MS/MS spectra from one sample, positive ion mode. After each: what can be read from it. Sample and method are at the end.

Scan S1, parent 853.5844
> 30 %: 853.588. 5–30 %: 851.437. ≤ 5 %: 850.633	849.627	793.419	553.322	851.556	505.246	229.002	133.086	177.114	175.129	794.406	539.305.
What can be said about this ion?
Tentative composition C42H86NaO15+. Another ion of the same compound would help confirm this. Elutes at 6.2 min.

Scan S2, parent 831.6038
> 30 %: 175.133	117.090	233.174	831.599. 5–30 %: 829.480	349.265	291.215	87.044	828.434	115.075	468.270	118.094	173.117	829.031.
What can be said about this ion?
Assigned ions: 233.174 C12H25O4+, 175.133 C9H19O3+, 117.090 C6H13O2+. Likely CC(O)COC(C)COC(C)COC(C)COC(C)COC(C)COC(C)COC(C)COC(C)COC(C)COC(C)COC(C)COC(C)COC(C)CO (C42H86O15, [M+H]+). Confidence 0.72. Elutes at 6.2 min.
Candidates for C42H86O15 [M+H]+, with the chance of each: CC(O)COC(C)COC(C)COC(C)COC(C)COC(C)COC(C)COC(C)COC(C)COC(C)COC(C)COC(C)COC(C)COC(C)CO 0.72; none of these 0.28

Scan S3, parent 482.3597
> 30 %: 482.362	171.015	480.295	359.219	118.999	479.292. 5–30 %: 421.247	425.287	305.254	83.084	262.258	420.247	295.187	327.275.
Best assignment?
Tentative composition C24H53NO6P+. This scan alone may not settle the call. Elutes at 6.2 min.

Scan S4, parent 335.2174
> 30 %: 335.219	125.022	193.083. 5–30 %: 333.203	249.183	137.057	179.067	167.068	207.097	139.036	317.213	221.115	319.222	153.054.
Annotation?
Main product ions: 193.083 C9H14NaO3+, 179.067 C8H12NaO3+, 137.057 C6H10NaO2+. Tentative composition C18H32NaO4+. Confidence 0.72. Elutes at 6.4 min.

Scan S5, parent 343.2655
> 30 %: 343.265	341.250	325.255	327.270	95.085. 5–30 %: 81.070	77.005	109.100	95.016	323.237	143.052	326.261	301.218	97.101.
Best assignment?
Losses from the precursor: H2O to 325.255, C3H6 to 301.218. Peaks explained: 325.255 C20H37OS+, 95.085 C7H11+, 81.070 C6H9+, 77.005 C2H5OS+. Tentative composition C20H39O2S+. Confidence 0.59. Elutes at 6.4 min.

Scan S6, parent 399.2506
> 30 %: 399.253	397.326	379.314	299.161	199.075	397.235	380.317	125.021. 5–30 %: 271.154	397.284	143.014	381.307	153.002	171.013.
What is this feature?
Tentative composition C18H40O7P+. Elutes at 6.3 min.

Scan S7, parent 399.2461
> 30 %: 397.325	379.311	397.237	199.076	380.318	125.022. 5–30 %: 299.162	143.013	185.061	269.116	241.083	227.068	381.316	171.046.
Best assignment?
No confident match or formula. Elutes at 6.3 min.

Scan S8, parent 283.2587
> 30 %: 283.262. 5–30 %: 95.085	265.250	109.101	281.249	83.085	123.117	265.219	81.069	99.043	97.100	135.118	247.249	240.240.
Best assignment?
By mass alone: 83.085 C6H11+, 81.069 C6H9+. Elutes at 6.3 min.

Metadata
MS platform: maXis
Study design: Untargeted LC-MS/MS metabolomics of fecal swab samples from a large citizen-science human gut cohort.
Sample metadata: run type: blank
Dataset: AmericanGut3K dataset
MassIVE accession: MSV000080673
